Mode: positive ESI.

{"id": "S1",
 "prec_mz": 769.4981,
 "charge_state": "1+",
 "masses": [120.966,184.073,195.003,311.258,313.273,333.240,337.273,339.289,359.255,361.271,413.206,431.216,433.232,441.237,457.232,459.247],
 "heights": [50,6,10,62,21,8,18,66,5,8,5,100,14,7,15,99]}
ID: Best ion formula, uncertain: C40H75NaO10P+. (p = 0.69). Retention 2697 s.
Assigned peaks: 195.003 = C3H9NaO6P+; 311.258 = C19H35O3+; 313.273 = C19H37O3+; 333.240 = C19H34NaO3+; 339.289 = C21H39O3+; 359.255 = C21H36NaO3+; 361.271 = C21H38NaO3+; 433.232 = C19H39NaO7P+; 441.237 = C21H39NaO6P+; 457.232 = C21H39NaO7P+; 459.247 = C21H41NaO7P+

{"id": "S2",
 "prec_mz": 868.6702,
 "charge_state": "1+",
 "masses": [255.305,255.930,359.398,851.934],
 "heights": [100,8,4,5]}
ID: Likely formula C46H90O13 ([M+NH4]+, ion C46H94NO13+). A better scan would help confirm this. (p = 0.86). Retention 2687 s.
Chance of each structure for C46H90O13 [M+NH4]+: 0.18 CCCCCCCCCCCCCC(=O)OCCOCCOCCOCCOCCOCCOCCOCCOCCOCCOC(=O)CCCCCCCCCCC (in silico); 0.82 other
Assigned peaks: 255.305 = C18H39+

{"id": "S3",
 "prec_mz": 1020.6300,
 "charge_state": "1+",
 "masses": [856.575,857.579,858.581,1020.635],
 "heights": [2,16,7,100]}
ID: Best ion formula, uncertain: C50H93NNaO18+. The selected precursor is its M+2 isotope peak. (p = 0.60). Retention 2669 s.

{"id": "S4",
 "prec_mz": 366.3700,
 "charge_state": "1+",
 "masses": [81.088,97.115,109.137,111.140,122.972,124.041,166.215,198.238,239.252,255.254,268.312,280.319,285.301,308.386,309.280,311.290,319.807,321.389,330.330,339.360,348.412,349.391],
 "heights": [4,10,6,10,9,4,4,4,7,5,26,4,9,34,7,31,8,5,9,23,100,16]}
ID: Best ion formula, uncertain: C24H48NO+. A better scan would help confirm this. Much of the strong signal is not assigned to this ion. Retention 2694 s.

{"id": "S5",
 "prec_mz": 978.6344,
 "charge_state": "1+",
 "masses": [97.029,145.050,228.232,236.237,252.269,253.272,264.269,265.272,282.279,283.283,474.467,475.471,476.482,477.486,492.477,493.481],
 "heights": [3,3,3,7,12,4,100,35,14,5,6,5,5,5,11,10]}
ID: Tentatively iGb3Cer d18:1/14:0, CCCCCCCCCCCCCC=CC(O)C(COC1OC(CO)C(OC2OC(CO)C(O)C(OC3OC(CO)C(O)C(O)C3O)C2O)C(O)C1O)NC(=O)CCCCCCCCCCCCC or a related isomer (C50H93NO18, [M+H-H2O]+). (p = 0.53). Retention 2671 s.
Chance of each structure for C50H93NO18 [M+H-H2O]+: 0.24 CCCCCCCCCCCCCC=CC(O)C(COC1OC(CO)C(OC2OC(CO)C(OC3OC(CO)C(O)C(O)C3O)C(O)C2O)C(O)C1O)NC(=O)CCCCCCCCCCCCC; 0.14 iGb3Cer d18:1/14:0, CCCCCCCCCCCCCC=CC(O)C(COC1OC(CO)C(OC2OC(CO)C(O)C(OC3OC(CO)C(O)C(O)C3O)C2O)C(O)C1O)NC(=O)CCCCCCCCCCCCC; 0.62 other
Assigned peaks: 236.237 = C16H30N+; 252.269 = C17H34N+; 264.269 = C18H34N+; 282.279 = C18H36NO+; 474.467 = C32H60NO+; 476.482 = C32H62NO+; 492.477 = C32H62NO2+

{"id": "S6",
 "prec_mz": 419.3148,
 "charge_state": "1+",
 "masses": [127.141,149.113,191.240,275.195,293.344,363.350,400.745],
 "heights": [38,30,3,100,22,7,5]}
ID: Ion formula C26H43O4+; adduct and structure open. A better scan would help confirm this. Much of the strong signal is not assigned to this ion. Retention 2667 s.

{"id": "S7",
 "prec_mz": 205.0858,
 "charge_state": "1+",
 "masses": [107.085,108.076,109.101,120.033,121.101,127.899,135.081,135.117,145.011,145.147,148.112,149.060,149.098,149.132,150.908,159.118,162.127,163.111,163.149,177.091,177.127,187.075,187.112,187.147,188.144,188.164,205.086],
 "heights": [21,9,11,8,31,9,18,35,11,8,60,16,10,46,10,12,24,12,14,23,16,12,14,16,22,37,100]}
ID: Best ion formula, uncertain: C12H13O3+. A better scan would help confirm this. Retention 2695 s.

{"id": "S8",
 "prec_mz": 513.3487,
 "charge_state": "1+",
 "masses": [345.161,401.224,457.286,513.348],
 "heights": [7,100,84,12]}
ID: Best ion formula, uncertain: C32H50O3P+. (p = 0.72). Retention 2696 s.
Chance of each structure for C32H49O3P [M+H]+: 0.12 CC(C)COp1oc2c(C(C)(C)C)cc(C(C)(C)C)cc2c2cc(C(C)(C)C)cc(C(C)(C)C)c2o1; 0.08 CCCCOp1oc2c(C(C)(C)C)cc(C(C)(C)C)cc2c2cc(C(C)(C)C)cc(C(C)(C)C)c2o1 (in silico); 0.04 CC(C)COp1oc2c(CC(C)C)cc(CC(C)C)cc2c2cc(CC(C)C)cc(CC(C)C)c2o1; 0.76 other
Assigned peaks: 345.161 = C20H26O3P+; 401.224 = C24H34O3P+; 457.286 = C28H42O3P+; 513.348 = C32H50O3P+ (precursor)

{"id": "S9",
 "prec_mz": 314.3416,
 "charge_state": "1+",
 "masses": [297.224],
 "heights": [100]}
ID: Best ion formula, uncertain: C20H44NO+. Much of the strong signal is not assigned to this ion. Retention 2707 s.

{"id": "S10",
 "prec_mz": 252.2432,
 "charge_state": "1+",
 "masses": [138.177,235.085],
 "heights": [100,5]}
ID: Ion formula C15H30N3+; adduct and structure open. A better scan would help confirm this. Much of the strong signal is not assigned to this ion. Retention 2691 s.

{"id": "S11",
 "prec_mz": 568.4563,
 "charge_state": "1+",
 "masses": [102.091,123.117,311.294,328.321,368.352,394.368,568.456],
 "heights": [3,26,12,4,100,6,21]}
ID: Likely formula C33H61NO6 ([M+H]+, ion C33H62NO6+). (p = 0.83). Retention 2664 s.
Chance of each structure for C33H61NO6 [M+H]+: 0.21 CCCCCCCCCCCCCCCCCC(=O)OCCN1C(C)(C)CC(OC(=O)CCC(=O)O)CC1(C)C (in silico); 0.79 other
Assigned peaks: 123.117 = C9H15+; 311.294 = C20H39O2+; 368.352 = C23H46NO2+; 394.368 = C25H48NO2+; 568.456 = C33H62NO6+ (precursor)

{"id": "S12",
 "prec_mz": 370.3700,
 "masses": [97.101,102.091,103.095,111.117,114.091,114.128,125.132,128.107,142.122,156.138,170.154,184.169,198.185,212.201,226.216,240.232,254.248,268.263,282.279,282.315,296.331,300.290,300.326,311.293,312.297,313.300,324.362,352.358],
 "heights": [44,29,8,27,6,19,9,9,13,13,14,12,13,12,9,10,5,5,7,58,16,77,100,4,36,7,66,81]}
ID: Fragments with one fitting formula: 125.132 C9H17+, 114.128 C7H16N+, 111.117 C8H15+, 97.101 C7H13+. Retention 2674 s.

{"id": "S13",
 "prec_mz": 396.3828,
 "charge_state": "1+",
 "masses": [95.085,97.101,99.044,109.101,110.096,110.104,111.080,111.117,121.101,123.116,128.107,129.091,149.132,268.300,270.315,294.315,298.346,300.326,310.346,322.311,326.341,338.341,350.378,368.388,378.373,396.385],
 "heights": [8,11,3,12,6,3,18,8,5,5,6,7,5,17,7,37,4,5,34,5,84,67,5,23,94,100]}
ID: Best ion formula, uncertain: C25H50NO2+. A better scan would help confirm this. (p = 0.71). Retention 2681 s.
Assigned peaks: 95.085 = C7H11+; 97.101 = C7H13+; 109.101 = C8H13+; 110.096 = C7H12N+; 111.080 = C7H11O+; 111.117 = C8H15+; 121.101 = C9H13+; 123.116 = C9H15+; 128.107 = C7H14NO+; 129.091 = C7H13O2+; 149.132 = C11H17+; 268.300 = C18H38N+; 270.315 = C18H40N+; 294.315 = C20H40N+; 298.346 = C20H44N+; 300.326 = C19H42NO+; 310.346 = C21H44N+; 322.311 = C21H40NO+; 326.341 = C21H44NO+; 338.341 = C22H44NO+; 350.378 = C24H48N+; 368.388 = C24H50NO+; 378.373 = C25H48NO+; 396.385 = C25H50NO2+ (precursor)

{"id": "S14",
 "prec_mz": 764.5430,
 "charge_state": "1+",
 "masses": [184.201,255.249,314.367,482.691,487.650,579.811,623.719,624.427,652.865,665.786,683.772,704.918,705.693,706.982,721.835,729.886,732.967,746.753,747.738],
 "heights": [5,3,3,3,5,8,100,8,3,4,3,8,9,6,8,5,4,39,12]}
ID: Best ion formula, uncertain: C40H79NO10P+. Much of the strong signal is not assigned to this ion. Retention 2680 s.

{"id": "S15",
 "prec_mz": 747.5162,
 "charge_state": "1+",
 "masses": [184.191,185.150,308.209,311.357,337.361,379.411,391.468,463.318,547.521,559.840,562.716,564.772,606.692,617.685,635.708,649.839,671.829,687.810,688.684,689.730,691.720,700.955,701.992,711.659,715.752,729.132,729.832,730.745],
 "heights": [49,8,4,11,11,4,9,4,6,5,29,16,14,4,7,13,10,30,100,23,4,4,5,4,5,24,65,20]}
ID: Best ion formula, uncertain: C40H76O10P+. This ion alone may not settle the call. Much of the strong signal is not assigned to this ion. Retention 2706 s.

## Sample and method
Sample origin: Homo sapiens
Acquired on: LTQ Orbitrap Velos
Study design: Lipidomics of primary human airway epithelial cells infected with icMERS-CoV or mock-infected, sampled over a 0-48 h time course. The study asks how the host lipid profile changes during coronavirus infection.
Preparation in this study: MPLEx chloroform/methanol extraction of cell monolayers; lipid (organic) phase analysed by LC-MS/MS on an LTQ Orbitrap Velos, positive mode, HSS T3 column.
Sample: method: lipidomics LC-MS/MS positive mode, HSS T3 column, LTQ Orbitrap Velos; treatment: mock infection; time: 36 h; material: primary human airway epithelial cells
Study: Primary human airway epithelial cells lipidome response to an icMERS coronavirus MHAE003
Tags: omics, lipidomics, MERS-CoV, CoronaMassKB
